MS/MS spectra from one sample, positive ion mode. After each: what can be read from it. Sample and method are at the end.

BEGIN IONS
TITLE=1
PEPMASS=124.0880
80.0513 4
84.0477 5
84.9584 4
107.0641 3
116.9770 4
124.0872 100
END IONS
Tentative composition C6H10N3+. A better scan would help confirm this. RT 5.6 min.

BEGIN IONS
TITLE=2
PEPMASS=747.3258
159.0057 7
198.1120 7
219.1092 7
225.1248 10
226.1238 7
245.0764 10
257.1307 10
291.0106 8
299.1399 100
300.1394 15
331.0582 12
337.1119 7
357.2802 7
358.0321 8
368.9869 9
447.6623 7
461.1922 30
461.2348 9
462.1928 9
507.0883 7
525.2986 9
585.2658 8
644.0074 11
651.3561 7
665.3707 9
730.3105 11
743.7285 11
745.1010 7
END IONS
Tentative composition C39H47N4O11+. A better scan would help confirm this. RT 4.8 min.
Chance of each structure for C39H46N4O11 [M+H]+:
- 25% C=CC1=C(C)C(=Cc2[nH]c(Cc3[nH]c(C=C4NC(=O)C(C)=C4C=C)c(C)c3CCC(=O)OCC3OC(O)C(O)C(O)C3O)c(CCC(=O)O)c2C)NC1=O
- 13% C=CC1=C(C)C(=Cc2[nH]c(Cc3[nH]c(C=C4NC(=O)C(C)=C4C=C)c(C)c3CCC(=O)O)c(CCC(=O)OC3OC(CO)C(O)C(O)C3O)c2C)NC1=O
- 62% something else
Annotated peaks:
- 198.1120 = C10H16NO3+
- 219.1092 = C7H15N4O4+
- 225.1248 = C11H17N2O3+
- 226.1238 = C15H16NO+
- 245.0764 = C9H13N2O6+
- 257.1307 = C20H17+
- 291.0106 = C8H7N2O10+
- 299.1399 = C17H19N2O3+
- 357.2802 = C24H37O2+
- 461.1922 = C23H29N2O8+
- 585.2658 = C32H41O10+ loss of C7H6N4O

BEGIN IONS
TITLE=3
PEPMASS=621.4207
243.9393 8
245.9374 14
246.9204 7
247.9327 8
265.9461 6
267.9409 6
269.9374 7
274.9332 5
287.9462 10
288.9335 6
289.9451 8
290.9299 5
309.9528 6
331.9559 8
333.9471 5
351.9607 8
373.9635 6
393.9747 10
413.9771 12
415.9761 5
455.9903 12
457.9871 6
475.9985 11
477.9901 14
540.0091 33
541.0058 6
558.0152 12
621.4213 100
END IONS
Composition C30H62NaO11+; not identified further. This ion alone may not settle the call. Much of the strong signal is not assigned to this ion. RT 4.9 min.

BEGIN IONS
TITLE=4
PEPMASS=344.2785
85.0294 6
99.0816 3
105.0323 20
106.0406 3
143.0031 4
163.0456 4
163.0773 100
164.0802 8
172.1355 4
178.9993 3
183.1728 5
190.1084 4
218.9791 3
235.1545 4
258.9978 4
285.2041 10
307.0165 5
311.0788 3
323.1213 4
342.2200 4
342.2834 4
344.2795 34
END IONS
Composition C19H38NO4+; not identified further. A better scan would help confirm this. Much of the strong signal is not assigned to this ion. RT 5.0 min.

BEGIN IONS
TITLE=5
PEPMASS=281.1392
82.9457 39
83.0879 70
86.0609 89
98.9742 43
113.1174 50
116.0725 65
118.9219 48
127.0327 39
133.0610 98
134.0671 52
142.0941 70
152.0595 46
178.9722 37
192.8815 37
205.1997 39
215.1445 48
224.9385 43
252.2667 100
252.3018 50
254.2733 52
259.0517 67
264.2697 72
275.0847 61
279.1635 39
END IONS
Tentative composition C15H21O5+. A better scan would help confirm this. Much of the strong signal is not assigned to this ion. RT 5.6 min.

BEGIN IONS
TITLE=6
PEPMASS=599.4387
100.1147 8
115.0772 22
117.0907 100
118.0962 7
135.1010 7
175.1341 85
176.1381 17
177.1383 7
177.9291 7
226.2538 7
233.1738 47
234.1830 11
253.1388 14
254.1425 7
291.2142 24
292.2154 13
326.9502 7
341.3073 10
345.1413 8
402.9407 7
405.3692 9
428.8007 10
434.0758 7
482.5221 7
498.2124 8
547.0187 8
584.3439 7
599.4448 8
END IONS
[M+H]+ of C30H62O11; best candidate, uncertain: PPG (10), CC(O)COC(C)COC(C)COC(C)COC(C)COC(C)COC(C)COC(C)COC(C)COC(C)CO. Class: Organooxygen compounds. RT 4.9 min.
Chance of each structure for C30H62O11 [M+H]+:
- 63% PPG (10), CC(O)COC(C)COC(C)COC(C)COC(C)COC(C)COC(C)COC(C)COC(C)COC(C)CO
- 16% CC(O)COC(C)COC(C)COC(C)COC(C)COCC(C)OCC(C)OCC(C)OCC(C)OCC(C)O
- 21% something else
Annotated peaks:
- 117.0907 = C6H13O2+
- 135.1010 = C6H15O3+
- 175.1341 = C9H19O3+
- 233.1738 = C12H25O4+
- 345.1413 = C12H25O11+

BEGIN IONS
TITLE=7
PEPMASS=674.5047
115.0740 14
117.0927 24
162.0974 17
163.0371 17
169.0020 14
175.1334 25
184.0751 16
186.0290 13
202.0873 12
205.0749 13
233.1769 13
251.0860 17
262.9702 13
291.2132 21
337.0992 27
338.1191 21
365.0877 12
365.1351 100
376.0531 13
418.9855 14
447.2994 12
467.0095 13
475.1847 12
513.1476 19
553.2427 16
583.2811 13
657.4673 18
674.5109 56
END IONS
Tentative composition C33H72NO12+. A better scan would help confirm this. RT 5.1 min.

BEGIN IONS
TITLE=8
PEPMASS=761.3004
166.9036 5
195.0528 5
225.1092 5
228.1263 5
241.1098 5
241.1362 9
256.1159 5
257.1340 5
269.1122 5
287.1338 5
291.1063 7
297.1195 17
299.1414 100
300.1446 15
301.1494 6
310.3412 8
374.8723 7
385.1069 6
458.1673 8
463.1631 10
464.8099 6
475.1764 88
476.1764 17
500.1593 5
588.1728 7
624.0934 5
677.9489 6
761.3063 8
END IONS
Likely formula C39H44N4O12 ([M+H]+, ion C39H45N4O12+). A better scan would help confirm this. RT 5.1 min.
Chance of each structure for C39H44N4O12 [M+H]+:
- 16% Bilirubin glucuronide, C=CC1=C(C)C(=Cc2[nH]c(Cc3[nH]c(C=C4NC(=O)C(C)=C4C=C)c(C)c3CCC(=O)O)c(CCC(=O)OC3OC(C(=O)O)C(O)C(O)C3O)c2C)NC1=O
- 9% mono(glucosyluronic acid)bilirubin, C=CC1=C(C)C(=Cc2[nH]c(Cc3[nH]c(C=C4NC(=O)C(C)=C4C=C)c(C)c3CCC(=O)OC3OC(C(=O)O)C(O)C(O)C3O)c(CCC(=O)O)c2C)NC1=O
- 4% C=CC1=C(C)C(=CC2=NC(Cc3[nH]c(C=C4NC(=O)C(C)=C4C=C)c(C)c3CCC(=O)OC3OC(C(=O)O)C(O)C(O)C3O)C(CCC(=O)O)=C2C)NC1=O
- 3% C=CC1=C(C)C(=Cc2[nH]c(Cc3[nH]c(C=C4NC(=O)C(C)=C4C=C)c(C)c3CCC(=O)O)c(CCC(=O)OC3C(O)OC(C(=O)O)C(O)C3O)c2C)NC1=O
- 68% something else
Annotated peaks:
- 225.1092 = C7H17N2O6+
- 269.1122 = C12H17N2O5+
- 458.1673 = C20H28NO11+
- 476.1764 = C20H30NO12+
- 761.3063 = C39H45N4O12+ (precursor)

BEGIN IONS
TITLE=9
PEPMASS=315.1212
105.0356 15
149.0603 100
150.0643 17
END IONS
Likely Diethylene glycol dibenzoate, O=C(OCCOCCOC(=O)c1ccccc1)c1ccccc1 (C18H18O5, [M+H]+). A better scan would help confirm this. RT 5.1 min.
Chance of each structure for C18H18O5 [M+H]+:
- 79% Diethylene glycol dibenzoate, O=C(OCCOCCOC(=O)c1ccccc1)c1ccccc1
- 21% something else
Annotated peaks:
- 149.0603 = C9H9O2+ loss of C9H10O3

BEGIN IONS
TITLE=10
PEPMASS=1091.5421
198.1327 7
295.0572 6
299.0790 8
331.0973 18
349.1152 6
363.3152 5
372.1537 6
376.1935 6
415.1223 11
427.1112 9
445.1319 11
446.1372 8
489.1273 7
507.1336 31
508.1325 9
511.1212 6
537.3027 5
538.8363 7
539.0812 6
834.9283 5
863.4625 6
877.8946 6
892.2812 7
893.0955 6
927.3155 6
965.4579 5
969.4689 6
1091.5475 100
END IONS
[M+Na]+ of C54H84O21; probably Soyasaponin bg, CC1=C(O)C(=O)CC(OC2CC(C)(C)CC3C4=CCC5C6(C)CCC(OC7OC(C(=O)O)C(O)C(O)C7OC7OC(CO)C(O)C(O)C7OC7OC(C)C(O)C(O)C7O)C(C)(CO)C6CCC5(C)C4(C)CCC23C)O1 or a near isomer. Class: Prenol lipids. RT 4.9 min.
Chance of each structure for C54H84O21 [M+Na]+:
- 82% Soyasaponin bg, CC1=C(O)C(=O)CC(OC2CC(C)(C)CC3C4=CCC5C6(C)CCC(OC7OC(C(=O)O)C(O)C(O)C7OC7OC(CO)C(O)C(O)C7OC7OC(C)C(O)C(O)C7O)C(C)(CO)C6CCC5(C)C4(C)CCC23C)O1
- 18% something else
Annotated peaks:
- 295.0572 = C15H12NaO5+
- 331.0973 = C21H15O4+
- 349.1152 = C14H21O10+
- 1091.5475 = C54H84NaO21+ (precursor)

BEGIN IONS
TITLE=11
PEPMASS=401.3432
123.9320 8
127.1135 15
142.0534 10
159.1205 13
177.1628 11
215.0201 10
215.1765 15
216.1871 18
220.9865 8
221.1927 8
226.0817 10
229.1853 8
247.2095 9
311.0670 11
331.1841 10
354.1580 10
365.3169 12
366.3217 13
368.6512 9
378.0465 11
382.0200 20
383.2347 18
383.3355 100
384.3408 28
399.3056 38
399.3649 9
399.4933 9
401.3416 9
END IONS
Tentative composition C27H45O2+. RT 5.3 min.

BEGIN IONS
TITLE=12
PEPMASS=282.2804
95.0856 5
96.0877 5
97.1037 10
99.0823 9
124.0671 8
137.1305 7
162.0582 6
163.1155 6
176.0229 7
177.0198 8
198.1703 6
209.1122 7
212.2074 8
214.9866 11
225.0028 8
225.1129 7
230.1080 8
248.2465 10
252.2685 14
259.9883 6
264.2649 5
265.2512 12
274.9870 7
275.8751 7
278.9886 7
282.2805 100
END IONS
Tentative composition C18H36NO+. RT 5.4 min.

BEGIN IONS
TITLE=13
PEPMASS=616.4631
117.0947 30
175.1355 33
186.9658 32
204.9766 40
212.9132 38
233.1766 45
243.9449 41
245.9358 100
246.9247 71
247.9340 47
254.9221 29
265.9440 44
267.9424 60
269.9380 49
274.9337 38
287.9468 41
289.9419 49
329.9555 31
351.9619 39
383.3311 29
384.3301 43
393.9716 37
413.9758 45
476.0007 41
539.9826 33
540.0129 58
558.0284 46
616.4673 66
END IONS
Composition C30H66NO11+; not identified further. A better scan would help confirm this. Much of the strong signal is not assigned to this ion. RT 4.8 min.

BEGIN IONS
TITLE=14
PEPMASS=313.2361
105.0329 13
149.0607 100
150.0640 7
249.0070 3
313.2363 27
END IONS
Tentative composition C18H33O4+. A better scan would help confirm this. RT 5.4 min.
Annotated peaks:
- 105.0329 = C7H5O+
- 149.0607 = C9H9O2+ loss of C9H24O2
- 313.2363 = C18H33O4+ (precursor)

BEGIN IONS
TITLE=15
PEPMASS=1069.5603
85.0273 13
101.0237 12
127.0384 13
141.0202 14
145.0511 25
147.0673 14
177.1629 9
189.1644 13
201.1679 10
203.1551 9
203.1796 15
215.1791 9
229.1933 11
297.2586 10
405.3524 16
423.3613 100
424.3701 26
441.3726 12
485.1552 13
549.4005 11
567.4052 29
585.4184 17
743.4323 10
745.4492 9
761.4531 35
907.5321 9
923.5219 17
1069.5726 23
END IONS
[M+H]+ of C54H84O21; probably Soyasaponin bg, CC1=C(O)C(=O)CC(OC2CC(C)(C)CC3C4=CCC5C6(C)CCC(OC7OC(C(=O)O)C(O)C(O)C7OC7OC(CO)C(O)C(O)C7OC7OC(C)C(O)C(O)C7O)C(C)(CO)C6CCC5(C)C4(C)CCC23C)O1 or a near isomer. RT 4.9 min.
Chance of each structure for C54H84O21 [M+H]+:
- 79% Soyasaponin bg, CC1=C(O)C(=O)CC(OC2CC(C)(C)CC3C4=CCC5C6(C)CCC(OC7OC(C(=O)O)C(O)C(O)C7OC7OC(CO)C(O)C(O)C7OC7OC(C)C(O)C(O)C7O)C(C)(CO)C6CCC5(C)C4(C)CCC23C)O1
- 21% something else
Annotated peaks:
- 85.0273 = C4H5O2+
- 101.0237 = C4H5O3+
- 127.0384 = C6H7O3+
- 177.1629 = C13H21+
- 189.1644 = C14H21+
- 203.1796 = C15H23+
- 215.1791 = C16H23+
- 297.2586 = C22H33+
- 405.3524 = C30H45+
- 423.3613 = C30H47O+
- 441.3726 = C30H49O2+
- 485.1552 = C36H21O2+
- 743.4323 = C42H63O11+
- 745.4492 = C42H65O11+
- 907.5321 = C45H79O18+ loss of C9H6O3

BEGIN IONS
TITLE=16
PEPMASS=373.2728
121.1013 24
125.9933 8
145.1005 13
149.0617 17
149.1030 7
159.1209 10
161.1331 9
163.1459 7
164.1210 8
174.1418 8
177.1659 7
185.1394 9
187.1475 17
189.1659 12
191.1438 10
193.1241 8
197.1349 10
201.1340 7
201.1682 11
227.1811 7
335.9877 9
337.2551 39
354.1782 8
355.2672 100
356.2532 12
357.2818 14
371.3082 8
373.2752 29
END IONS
Composition C24H37O3+; not identified further. A better scan would help confirm this. RT 5.3 min.

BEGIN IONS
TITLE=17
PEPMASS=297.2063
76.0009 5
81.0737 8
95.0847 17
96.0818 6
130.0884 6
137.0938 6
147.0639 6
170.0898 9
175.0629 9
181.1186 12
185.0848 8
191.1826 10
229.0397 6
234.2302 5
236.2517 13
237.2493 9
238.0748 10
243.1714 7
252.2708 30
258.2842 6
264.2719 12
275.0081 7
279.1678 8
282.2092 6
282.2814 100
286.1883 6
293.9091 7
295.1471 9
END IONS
Tentative composition C15H30NaO4+. This ion alone may not settle the call. Much of the strong signal is not assigned to this ion. RT 5.6 min.

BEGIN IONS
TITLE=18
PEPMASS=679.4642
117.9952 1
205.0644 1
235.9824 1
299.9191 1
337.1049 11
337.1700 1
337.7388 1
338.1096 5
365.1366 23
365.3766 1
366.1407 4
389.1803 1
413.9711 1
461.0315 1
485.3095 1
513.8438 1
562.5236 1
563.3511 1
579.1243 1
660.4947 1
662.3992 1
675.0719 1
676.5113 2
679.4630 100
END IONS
Tentative composition C33H68NaO12+. This ion alone may not settle the call. RT 5.2 min.

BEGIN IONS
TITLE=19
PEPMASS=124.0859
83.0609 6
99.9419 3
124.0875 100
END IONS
Tentative composition C6H10N3+. A better scan would help confirm this. RT 5.3 min.
Annotated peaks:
- 83.0609 = C4H7N2+ loss of C2H3N
- 124.0875 = C6H10N3+ (precursor)

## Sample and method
Organism: Homo sapiens
Acquired on: impact
Study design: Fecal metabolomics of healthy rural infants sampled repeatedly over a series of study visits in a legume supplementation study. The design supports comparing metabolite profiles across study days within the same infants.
Material: feces
Method: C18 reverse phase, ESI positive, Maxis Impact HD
Clinical group: healthy
Time: day 6
Extract: ethanol-water (9:1)
Data set: Malawi Legume Study
MassIVE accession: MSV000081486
